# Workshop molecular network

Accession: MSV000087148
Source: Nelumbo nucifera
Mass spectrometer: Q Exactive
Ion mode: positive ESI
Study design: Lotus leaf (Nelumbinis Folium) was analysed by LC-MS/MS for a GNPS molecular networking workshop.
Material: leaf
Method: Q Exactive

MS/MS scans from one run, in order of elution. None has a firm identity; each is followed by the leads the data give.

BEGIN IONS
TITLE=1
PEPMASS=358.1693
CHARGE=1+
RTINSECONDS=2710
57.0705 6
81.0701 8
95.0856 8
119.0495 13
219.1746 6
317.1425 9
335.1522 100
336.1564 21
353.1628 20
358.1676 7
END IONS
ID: Fragments with one fitting formula: 95.0856 C7H11+, 81.0701 C6H9+.

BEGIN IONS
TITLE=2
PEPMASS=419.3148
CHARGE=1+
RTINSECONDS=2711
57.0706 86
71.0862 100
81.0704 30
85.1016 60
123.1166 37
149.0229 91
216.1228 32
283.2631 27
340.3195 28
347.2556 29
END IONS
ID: Ion C26H43O4+, likely [M+H]+ of C26H42O4; structure open.
Ranked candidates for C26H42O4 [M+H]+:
  Diisononyl phthalate, CC(C)CCCCCCOC(=O)c1ccccc1C(=O)OCCCCCCC(C)C 0.07
  Maxacalcitol, C=C1C(=CC=C2CCCC3(C)C2CCC3C(C)OCCC(C)(C)O)CC(O)CC1O 0.05
  none of these 0.88
Assigned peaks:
  m/z 283.2631 C18H35O2+
  m/z 149.0229 C8H5O3+
  m/z 123.1166 C9H15+
  m/z 85.1016 C6H13+
  m/z 81.0704 C6H9+
  m/z 71.0862 C5H11+
  m/z 57.0706 C4H9+

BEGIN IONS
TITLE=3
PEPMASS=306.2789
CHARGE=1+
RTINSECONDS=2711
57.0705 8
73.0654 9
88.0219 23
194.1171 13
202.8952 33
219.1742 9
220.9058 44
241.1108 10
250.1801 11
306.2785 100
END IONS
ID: Fragments with one fitting formula: 73.0654 C4H9O+.

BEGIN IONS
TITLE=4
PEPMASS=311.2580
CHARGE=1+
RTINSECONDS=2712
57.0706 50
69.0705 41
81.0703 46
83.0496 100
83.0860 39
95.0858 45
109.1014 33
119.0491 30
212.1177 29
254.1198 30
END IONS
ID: Ion C19H35O3+, likely [M+H]+ of C19H34O3; structure open.
Ranked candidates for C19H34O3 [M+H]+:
  S-Methoprene, COC(C)(C)CCCC(C)CC=CC(C)=CC(=O)OC(C)C 0.44
  none of these 0.56
Assigned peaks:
  m/z 119.0491 C8H7O+
  m/z 109.1014 C8H13+
  m/z 95.0858 C7H11+
  m/z 83.0860 C6H11+
  m/z 83.0496 C5H7O+
  m/z 81.0703 C6H9+
  m/z 69.0705 C5H9+
  m/z 57.0706 C4H9+

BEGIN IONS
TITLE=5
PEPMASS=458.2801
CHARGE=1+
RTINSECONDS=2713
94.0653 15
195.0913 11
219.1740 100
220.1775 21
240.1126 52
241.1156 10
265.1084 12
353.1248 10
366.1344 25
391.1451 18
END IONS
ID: Fragments with one fitting formula: 94.0653 C6H8N+. Tentative formulas, best first: C29H36N3O2+ (57% of fragment height).

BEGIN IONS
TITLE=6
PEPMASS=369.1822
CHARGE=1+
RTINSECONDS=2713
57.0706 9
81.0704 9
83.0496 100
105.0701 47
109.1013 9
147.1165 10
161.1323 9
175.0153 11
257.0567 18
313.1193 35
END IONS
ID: Precursor loses C4H8 to 313.1193. Fragments with one fitting formula: 161.1323 C12H17+, 109.1013 C8H13+, 105.0701 C8H9+, 83.0496 C5H7O+, 81.0704 C6H9+.

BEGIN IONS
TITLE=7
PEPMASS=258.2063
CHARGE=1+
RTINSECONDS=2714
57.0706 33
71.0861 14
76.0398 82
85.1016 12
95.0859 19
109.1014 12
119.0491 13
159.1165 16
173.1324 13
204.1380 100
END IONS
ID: Ion formula C14H28NO3+; adduct and structure open.
Assigned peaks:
  m/z 173.1324 C13H17+
  m/z 159.1165 C12H15+
  m/z 119.0491 C8H7O+
  m/z 109.1014 C8H13+
  m/z 95.0859 C7H11+
  m/z 85.1016 C6H13+
  m/z 76.0398 C2H6NO2+
  m/z 71.0861 C5H11+
  m/z 57.0706 C4H9+

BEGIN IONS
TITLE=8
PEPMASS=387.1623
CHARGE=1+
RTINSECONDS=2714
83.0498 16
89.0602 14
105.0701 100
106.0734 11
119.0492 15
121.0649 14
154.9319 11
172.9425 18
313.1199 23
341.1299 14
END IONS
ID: Fragments with one fitting formula: 121.0649 C8H9O+, 105.0701 C8H9+, 89.0602 C4H9O2+. Tentative formulas, best first: C22H27O4S+ (41% of fragment height).

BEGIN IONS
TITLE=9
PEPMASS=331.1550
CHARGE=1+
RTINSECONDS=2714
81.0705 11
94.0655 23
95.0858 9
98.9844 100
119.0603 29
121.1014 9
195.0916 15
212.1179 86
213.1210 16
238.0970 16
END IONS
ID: Ion formula probably C20H19N4O+. Likely class: Benzene and substituted derivatives.
Ranked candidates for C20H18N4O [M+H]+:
  1-(N,N'-diphenylcarbamimidoyl)-3-phenylurea, O=C(NC(=Nc1ccccc1)Nc1ccccc1)Nc1ccccc1 0.33
  none of these 0.67
Assigned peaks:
  m/z 238.0970 C14H12N3O+
  m/z 212.1179 C13H14N3+
  m/z 195.0916 C13H11N2+
  m/z 121.1014 C9H13+
  m/z 119.0603 C7H7N2+
  m/z 95.0858 C7H11+
  m/z 94.0655 C6H8N+
  m/z 81.0705 C6H9+

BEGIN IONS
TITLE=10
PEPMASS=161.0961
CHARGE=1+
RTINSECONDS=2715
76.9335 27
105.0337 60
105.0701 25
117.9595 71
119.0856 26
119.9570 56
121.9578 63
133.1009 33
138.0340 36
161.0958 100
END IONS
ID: Ion formula probably C11H13O+. This spectrum alone may not be enough to confirm it. Much of the strong signal is not assigned to this ion.

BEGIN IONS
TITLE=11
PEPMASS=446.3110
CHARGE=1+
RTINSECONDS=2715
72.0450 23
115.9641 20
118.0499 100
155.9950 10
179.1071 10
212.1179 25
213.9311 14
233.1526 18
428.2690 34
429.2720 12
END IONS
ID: Ion formula probably C23H44NO7+.
Assigned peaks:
  m/z 179.1071 C11H15O2+

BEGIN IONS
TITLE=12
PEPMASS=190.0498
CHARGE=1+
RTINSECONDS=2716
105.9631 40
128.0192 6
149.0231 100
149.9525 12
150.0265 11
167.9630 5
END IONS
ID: Ion formula probably C10H8NO3+.
Assigned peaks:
  m/z 149.0231 C8H5O3+

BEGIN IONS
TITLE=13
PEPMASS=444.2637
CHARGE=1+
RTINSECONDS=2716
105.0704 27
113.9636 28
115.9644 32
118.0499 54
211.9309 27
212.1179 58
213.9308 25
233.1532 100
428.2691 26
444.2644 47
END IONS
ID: Fragments with one fitting formula: 118.0499 C4H8NO3+, 105.0704 C8H9+.

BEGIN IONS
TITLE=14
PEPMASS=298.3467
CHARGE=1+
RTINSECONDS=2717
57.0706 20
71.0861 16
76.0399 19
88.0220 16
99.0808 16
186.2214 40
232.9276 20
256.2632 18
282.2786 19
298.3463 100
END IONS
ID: Ion formula C20H44N+; adduct and structure open.

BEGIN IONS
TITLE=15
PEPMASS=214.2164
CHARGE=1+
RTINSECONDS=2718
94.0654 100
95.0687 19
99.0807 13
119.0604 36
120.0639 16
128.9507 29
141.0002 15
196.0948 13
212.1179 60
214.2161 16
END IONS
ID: Ion formula probably C13H28NO+.

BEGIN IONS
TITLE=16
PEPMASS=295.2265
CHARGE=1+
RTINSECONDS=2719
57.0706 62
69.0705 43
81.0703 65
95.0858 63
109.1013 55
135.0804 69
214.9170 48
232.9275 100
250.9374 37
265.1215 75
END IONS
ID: Ion C18H31O3+, likely [M+H]+ of C18H30O3; structure open.
Assigned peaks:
  m/z 135.0804 C9H11O+
  m/z 109.1013 C8H13+
  m/z 95.0858 C7H11+
  m/z 81.0703 C6H9+
  m/z 69.0705 C5H9+
  m/z 57.0706 C4H9+

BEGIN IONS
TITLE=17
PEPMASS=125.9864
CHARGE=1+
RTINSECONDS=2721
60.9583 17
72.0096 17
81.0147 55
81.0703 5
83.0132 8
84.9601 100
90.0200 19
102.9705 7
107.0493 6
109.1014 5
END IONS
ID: Unknown.

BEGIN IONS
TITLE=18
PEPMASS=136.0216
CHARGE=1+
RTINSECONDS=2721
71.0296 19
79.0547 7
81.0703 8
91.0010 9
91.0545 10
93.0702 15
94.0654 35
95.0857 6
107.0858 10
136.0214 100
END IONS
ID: Ion formula probably C7H6NS+. This spectrum alone may not be enough to confirm it.

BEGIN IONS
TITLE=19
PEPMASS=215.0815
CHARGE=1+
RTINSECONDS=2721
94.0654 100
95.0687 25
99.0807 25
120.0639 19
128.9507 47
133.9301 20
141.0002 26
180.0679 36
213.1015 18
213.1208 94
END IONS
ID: Ion formula probably C12H11N2O2+. Much of the strong signal is not assigned to this ion.

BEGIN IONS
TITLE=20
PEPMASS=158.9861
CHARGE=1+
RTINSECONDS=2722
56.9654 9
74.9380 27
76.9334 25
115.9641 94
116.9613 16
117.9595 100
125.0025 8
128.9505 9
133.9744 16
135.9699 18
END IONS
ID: Likely inorganic or metal-containing ion.

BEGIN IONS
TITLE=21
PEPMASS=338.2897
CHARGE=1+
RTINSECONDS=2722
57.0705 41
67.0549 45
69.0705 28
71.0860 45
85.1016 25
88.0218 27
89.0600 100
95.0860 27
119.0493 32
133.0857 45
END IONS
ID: Fragments with one fitting formula: 133.0857 C6H13O3+, 95.0860 C7H11+, 89.0600 C4H9O2+, 85.1016 C6H13+, 71.0860 C5H11+. Often a marker: 133.0857 (polyethylene glycol unit), 89.0600 (polyethylene glycol unit); isomers are possible.

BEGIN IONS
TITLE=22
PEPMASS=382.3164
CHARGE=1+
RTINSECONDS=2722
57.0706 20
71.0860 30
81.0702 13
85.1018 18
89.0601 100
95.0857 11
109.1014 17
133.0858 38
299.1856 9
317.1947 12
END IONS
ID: Ion formula probably C19H44NO6+.
Assigned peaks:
  m/z 133.0858 C6H13O3+
  m/z 109.1014 C8H13+
  m/z 95.0857 C7H11+
  m/z 89.0601 C4H9O2+
  m/z 85.1018 C6H13+
  m/z 81.0702 C6H9+
  m/z 71.0860 C5H11+
  m/z 57.0706 C4H9+

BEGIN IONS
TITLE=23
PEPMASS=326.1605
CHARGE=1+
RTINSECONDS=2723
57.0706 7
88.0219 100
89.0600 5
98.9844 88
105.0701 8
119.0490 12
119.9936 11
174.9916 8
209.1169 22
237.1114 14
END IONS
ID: Ion C17H28NOS2+, likely [M+H]+ of C17H27NOS2; structure open. Much of the strong signal is not assigned to this ion.

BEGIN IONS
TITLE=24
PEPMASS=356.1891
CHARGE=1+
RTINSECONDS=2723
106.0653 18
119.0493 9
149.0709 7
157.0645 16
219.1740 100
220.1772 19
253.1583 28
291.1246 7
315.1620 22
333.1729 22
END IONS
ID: Tentative formulas, best first: C18H30NO4S+ (60% of fragment height). The first would be C18H29NO4S as [M+H]+. If C18H30NO4S+: fragment formulas: 315.1620 C16H27O4S+, 253.1583 C18H21O+, 219.1740 C15H23O+, 157.0645 C11H9O+, 119.0493 C8H7O+, 106.0653 C7H8N+.

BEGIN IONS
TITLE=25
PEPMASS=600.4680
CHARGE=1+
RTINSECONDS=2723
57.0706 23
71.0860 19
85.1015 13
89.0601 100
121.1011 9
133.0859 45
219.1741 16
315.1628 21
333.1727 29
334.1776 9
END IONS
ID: [M+NH4]+ of C30H62O10; probably Polidocanol, CCCCCCCCCCCCOCCOCCOCCOCCOCCOCCOCCOCCOCCO or a near isomer. Likely class: Organooxygen compounds.
Ranked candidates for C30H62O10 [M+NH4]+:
  Polidocanol, CCCCCCCCCCCCOCCOCCOCCOCCOCCOCCOCCOCCOCCO 0.77
  CCCCCCCCCCCCC(O)COCCOCCOCCOCCOCCOCCOCCOCCO 0.04
  none of these 0.19
Assigned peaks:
  m/z 219.1741 C15H23O+
  m/z 133.0859 C6H13O3+
  m/z 121.1011 C9H13+
  m/z 89.0601 C4H9O2+
  m/z 85.1015 C6H13+
  m/z 71.0860 C5H11+
  m/z 57.0706 C4H9+

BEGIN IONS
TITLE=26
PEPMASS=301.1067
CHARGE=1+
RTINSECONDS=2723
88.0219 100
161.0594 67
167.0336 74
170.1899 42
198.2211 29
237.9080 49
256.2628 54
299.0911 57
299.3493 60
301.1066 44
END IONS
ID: No annotation.

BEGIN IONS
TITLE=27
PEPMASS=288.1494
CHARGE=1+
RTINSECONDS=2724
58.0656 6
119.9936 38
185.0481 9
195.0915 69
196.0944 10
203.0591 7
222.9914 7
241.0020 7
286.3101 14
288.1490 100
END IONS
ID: Tentatively Triphenylguanidine, c1ccc(N=C(Nc2ccccc2)Nc2ccccc2)cc1 or a related isomer (C19H17N3, [M+H]+).

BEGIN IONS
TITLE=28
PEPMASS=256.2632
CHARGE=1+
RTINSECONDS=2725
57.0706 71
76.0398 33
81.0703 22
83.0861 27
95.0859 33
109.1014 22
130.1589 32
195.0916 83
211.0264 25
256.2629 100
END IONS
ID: Ion formula probably C16H34NO+.
Assigned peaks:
  m/z 256.2629 C16H34NO+ (precursor)
  m/z 109.1014 C8H13+
  m/z 95.0859 C7H11+
  m/z 83.0861 C6H11+
  m/z 81.0703 C6H9+
  m/z 57.0706 C4H9+

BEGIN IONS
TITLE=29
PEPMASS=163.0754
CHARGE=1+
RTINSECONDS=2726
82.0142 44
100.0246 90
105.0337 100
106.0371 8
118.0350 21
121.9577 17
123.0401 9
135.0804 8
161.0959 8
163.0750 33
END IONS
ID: Ion formula C10H11O2+; adduct and structure open. Much of the strong signal is not assigned to this ion.

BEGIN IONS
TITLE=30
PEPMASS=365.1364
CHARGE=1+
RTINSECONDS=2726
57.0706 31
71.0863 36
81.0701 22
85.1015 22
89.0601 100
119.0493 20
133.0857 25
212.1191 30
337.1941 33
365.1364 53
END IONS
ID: Ion formula probably C20H22NaO5+.
Assigned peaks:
  m/z 365.1364 C20H22NaO5+ (precursor)
  m/z 212.1191 C15H16O+•
  m/z 119.0493 C8H7O+
  m/z 85.1015 C6H13+
  m/z 81.0701 C6H9+
  m/z 71.0863 C5H11+
  m/z 57.0706 C4H9+

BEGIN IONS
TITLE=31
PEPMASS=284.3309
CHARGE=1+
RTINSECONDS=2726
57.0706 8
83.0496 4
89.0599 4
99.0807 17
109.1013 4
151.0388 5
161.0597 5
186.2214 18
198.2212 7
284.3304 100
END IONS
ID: Ion formula probably C19H42N+.

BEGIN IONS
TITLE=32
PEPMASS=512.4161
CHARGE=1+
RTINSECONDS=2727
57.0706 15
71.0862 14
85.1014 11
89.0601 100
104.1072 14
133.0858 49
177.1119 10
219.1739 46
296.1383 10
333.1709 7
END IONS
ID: Ion formula probably C26H58NO8+.
Ranked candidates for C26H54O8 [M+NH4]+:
  Dodecylheptaglycol, CCCCCCCCCCCCOCCOCCOCCOCCOCCOCCOCCO 0.35
  none of these 0.65
Assigned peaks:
  m/z 219.1739 C15H23O+
  m/z 177.1119 C8H17O4+
  m/z 133.0858 C6H13O3+
  m/z 89.0601 C4H9O2+
  m/z 85.1014 C6H13+
  m/z 71.0862 C5H11+
  m/z 57.0706 C4H9+

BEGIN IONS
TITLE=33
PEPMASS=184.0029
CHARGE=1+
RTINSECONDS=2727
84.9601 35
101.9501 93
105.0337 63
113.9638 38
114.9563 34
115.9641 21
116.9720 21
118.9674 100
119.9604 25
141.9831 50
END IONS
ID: Likely inorganic or metal-containing ion.

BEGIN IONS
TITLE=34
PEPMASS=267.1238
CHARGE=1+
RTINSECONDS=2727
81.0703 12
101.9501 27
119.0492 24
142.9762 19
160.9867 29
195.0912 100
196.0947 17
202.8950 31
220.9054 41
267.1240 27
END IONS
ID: Fragments with one fitting formula: 81.0703 C6H9+.
